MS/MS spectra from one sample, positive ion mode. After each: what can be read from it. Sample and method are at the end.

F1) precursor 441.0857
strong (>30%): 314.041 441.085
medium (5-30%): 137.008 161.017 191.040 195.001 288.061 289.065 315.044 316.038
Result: Ranked ion formulas (unconfirmed): C20H17N4O6S+ (score 0.24, explains 93%). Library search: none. RT = 6.4 min

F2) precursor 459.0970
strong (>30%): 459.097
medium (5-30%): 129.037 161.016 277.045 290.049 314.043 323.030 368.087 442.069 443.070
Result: Losses from the precursor: NH3 to 442.069. Ranked ion formulas (unconfirmed): C15H24N4NaO7S2+ (score 0.30, explains 86%). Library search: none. RT = 4.1 min

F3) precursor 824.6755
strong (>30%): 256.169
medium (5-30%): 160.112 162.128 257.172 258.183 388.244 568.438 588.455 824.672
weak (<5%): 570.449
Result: Best ion formula, uncertain: C52H90NO6+. RT = 11.0 min.
Assigned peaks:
160.112 = C11H14N+
162.128 = C11H16N+
256.169 = C17H22NO+
570.449 = C36H60NO4+
824.672 = C52H90NO6+ precursor

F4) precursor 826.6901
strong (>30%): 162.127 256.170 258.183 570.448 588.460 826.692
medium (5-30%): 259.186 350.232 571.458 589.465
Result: Low-mass fragments fit 162.127 C11H16N+. Formula: undetermined. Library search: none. RT = 12.2 min

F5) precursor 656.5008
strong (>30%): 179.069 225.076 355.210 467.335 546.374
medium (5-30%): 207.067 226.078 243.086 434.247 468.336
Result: Ranked ion formulas (unconfirmed): C37H71NO6P+ (score 0.41, explains 67%). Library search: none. RT = 10.9 min

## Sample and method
Study organism: Alcyonacea
Mass spectrometer: maXis 4G
Preparation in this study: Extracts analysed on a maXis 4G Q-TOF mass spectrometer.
Method: maXis 4G, LC-MS/MS
Dataset: SIO coral
Keywords: coral
